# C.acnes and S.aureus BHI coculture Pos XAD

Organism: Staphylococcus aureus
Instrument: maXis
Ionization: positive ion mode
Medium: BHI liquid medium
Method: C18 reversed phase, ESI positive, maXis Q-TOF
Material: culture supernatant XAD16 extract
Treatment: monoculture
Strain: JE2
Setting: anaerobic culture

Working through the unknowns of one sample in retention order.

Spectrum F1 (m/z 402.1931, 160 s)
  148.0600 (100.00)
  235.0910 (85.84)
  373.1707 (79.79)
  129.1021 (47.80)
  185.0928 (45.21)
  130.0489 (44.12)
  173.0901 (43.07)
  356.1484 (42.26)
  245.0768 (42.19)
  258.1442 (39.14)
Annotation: Fragments with one fitting formula: 130.0489 C5H8NO3+, 129.1021 C6H13N2O+.

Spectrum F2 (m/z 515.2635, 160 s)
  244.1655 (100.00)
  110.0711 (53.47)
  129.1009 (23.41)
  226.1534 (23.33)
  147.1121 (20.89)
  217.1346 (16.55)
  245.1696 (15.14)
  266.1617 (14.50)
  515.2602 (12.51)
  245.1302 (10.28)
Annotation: Fragments with one fitting formula: 147.1121 C6H15N2O2+.

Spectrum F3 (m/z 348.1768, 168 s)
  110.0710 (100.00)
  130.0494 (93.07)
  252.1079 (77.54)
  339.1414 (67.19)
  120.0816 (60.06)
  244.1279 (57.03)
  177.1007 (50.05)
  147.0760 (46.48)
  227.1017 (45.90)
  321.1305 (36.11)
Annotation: Fragments with one fitting formula: 130.0494 C5H8NO3+.

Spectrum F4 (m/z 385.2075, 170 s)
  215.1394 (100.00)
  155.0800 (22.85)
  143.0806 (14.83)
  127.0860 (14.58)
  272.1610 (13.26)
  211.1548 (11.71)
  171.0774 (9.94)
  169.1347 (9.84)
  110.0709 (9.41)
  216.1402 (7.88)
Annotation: Best ion formula, uncertain: C17H29N4O6+.
Peak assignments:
  m/z 110.0709 C5H8N3+
  m/z 127.0860 C6H11N2O+
  m/z 143.0806 C6H11N2O2+
  m/z 155.0800 C7H11N2O2+
  m/z 211.1548 C10H19N4O+
  m/z 215.1394 C10H19N2O3+

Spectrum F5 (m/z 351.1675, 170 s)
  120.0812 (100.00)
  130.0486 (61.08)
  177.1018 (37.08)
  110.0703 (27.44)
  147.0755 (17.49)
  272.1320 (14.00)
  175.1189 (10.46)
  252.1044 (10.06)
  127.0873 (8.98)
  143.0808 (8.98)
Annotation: [M+H]+ of C16H22N4O5; a weak lead is Gly-Phe-Gln, NCC(=O)NC(Cc1ccccc1)C(=O)NC(CCC(N)=O)C(=O)O or something close to it.
Peak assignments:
  m/z 110.0703 C5H8N3+
  m/z 120.0812 C8H10N+
  m/z 130.0486 C5H8NO3+
  m/z 143.0808 C6H11N2O2+
  m/z 147.0755 C5H11N2O3+
  m/z 175.1189 C6H15N4O2+
  m/z 177.1018 C10H13N2O+
Structure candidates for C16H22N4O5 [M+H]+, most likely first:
  Gly-Phe-Gln, NCC(=O)NC(Cc1ccccc1)C(=O)NC(CCC(N)=O)C(=O)O (0.35)
  not listed (0.65)

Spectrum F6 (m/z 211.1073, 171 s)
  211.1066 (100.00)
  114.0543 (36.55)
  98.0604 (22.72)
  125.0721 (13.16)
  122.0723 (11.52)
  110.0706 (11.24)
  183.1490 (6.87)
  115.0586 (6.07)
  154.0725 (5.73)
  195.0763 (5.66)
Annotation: Likely formula C10H14N2O3 ([M+H]+, ion C10H15N2O3+). This scan alone may not settle the call.
Peak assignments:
  m/z 98.0604 C5H8NO+
  m/z 114.0543 C5H8NO2+ (C5H7NO lost)
  m/z 122.0723 C8H10O+•
  m/z 154.0725 C7H10N2O2+•
  m/z 195.0763 C9H11N2O3+ (CH4 lost)

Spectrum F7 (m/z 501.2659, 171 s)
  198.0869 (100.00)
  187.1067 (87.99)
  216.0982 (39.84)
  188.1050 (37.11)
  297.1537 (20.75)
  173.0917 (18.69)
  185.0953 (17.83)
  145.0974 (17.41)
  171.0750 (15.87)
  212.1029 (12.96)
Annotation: Best ion formula, uncertain: C21H37N6O8+.
Peak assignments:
  m/z 145.0974 C6H13N2O2+
  m/z 171.0750 C7H11N2O3+
  m/z 173.0917 C7H13N2O3+
  m/z 185.0953 C13H13O+
  m/z 187.1067 C8H15N2O3+
  m/z 198.0869 C8H12N3O3+
  m/z 212.1029 C9H14N3O3+

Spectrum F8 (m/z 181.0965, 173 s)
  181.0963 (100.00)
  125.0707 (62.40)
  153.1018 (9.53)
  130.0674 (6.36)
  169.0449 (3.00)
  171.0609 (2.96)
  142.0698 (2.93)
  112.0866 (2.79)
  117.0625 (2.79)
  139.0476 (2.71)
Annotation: Ion formula C9H13N2O2+; adduct and structure open. This scan alone may not settle the call.
Peak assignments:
  m/z 125.0707 C6H9N2O+ (C3H4O lost)
  m/z 153.1018 C8H13N2O+ (CO lost)
  m/z 181.0963 C9H13N2O2+ (precursor)

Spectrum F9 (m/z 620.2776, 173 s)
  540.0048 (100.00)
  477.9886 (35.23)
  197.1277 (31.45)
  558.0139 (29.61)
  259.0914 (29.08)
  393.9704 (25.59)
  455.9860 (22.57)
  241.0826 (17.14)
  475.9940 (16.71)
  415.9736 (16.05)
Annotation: Likely formula C25H41N5O13 ([M+H]+, ion C25H42N5O13+). Much of the strong signal is not assigned to this ion.

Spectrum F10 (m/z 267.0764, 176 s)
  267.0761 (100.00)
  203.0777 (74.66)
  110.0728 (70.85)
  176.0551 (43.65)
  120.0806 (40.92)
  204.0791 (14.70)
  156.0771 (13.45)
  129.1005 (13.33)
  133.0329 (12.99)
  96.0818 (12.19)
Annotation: [M+Na]+ of C10H16N2O3S; a weak lead is Cyclo(L-Pro-OMet), C[S+]([O-])CCC1NC(=O)C2CCCN2C1=O or something close to it. Class: Carboxylic acids and derivatives. Another ion of the same compound would help confirm this.
Peak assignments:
  m/z 120.0806 C8H10N+
  m/z 156.0771 C9H11NNa+
  m/z 176.0551 C7H9N2NaO2+•
  m/z 203.0777 C9H12N2NaO2+ (CH4OS lost)
  m/z 267.0761 C10H16N2NaO3S+ (precursor)

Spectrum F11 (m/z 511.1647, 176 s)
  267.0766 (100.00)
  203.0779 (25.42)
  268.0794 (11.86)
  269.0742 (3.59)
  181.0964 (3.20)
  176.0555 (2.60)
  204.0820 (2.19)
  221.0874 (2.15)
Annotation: Best ion formula, uncertain: C20H32N4NaO6S2+. Class: Carboxylic acids and derivatives.

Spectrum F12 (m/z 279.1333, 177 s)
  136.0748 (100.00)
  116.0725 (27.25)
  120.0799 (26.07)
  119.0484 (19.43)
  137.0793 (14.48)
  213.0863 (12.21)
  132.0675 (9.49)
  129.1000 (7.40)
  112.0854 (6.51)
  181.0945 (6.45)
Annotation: [M+H]+ of C14H18N2O4; a weak lead is tyrosyl-proline, NC(Cc1ccc(O)cc1)C(=O)N1CCCC1C(=O)O or something close to it.
Peak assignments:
  m/z 119.0484 C8H7O+
  m/z 120.0799 C8H10N+
  m/z 136.0748 C8H10NO+
  m/z 213.0863 C9H13N2O4+ (C5H6 lost)
Structure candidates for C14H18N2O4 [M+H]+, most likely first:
  tyrosyl-proline, NC(Cc1ccc(O)cc1)C(=O)N1CCCC1C(=O)O (0.51)
  not listed (0.49)

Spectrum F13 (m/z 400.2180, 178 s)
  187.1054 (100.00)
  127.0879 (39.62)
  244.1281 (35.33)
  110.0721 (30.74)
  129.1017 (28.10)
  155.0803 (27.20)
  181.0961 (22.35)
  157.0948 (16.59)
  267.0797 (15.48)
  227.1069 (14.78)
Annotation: Best ion formula, uncertain: C17H30N5O6+.
Peak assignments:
  m/z 129.1017 C6H13N2O+
  m/z 155.0803 C7H11N2O2+
  m/z 181.0961 C9H13N2O2+
  m/z 244.1281 C10H18N3O4+
Structure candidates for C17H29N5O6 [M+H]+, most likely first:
  CC1NC(=O)C(C)NC(=O)C(C)N(C)C(=O)C(C(C)O)NC(=O)C(C)NC1=O (in silico) (0.11)
  not listed (0.89)

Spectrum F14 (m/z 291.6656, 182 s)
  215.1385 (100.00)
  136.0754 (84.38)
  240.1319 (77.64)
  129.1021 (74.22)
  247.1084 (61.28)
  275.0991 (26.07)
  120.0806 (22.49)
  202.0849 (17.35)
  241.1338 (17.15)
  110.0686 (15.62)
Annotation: Unassigned.

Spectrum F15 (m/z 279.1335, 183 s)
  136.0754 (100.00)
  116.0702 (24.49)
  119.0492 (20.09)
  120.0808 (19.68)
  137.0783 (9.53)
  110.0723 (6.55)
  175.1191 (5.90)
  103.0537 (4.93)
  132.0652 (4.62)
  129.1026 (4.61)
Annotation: [M+H]+ of C14H18N2O4; a weak lead is tyrosyl-proline, NC(Cc1ccc(O)cc1)C(=O)N1CCCC1C(=O)O or something close to it. Class: Carboxylic acids and derivatives.
Peak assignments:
  m/z 103.0537 C8H7+
  m/z 116.0702 C5H10NO2+
  m/z 119.0492 C8H7O+
  m/z 120.0808 C8H10N+
  m/z 129.1026 C6H13N2O+
  m/z 132.0652 C5H10NO3+
  m/z 136.0754 C8H10NO+
Structure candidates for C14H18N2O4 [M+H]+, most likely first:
  tyrosyl-proline, NC(Cc1ccc(O)cc1)C(=O)N1CCCC1C(=O)O (0.52)
  not listed (0.48)
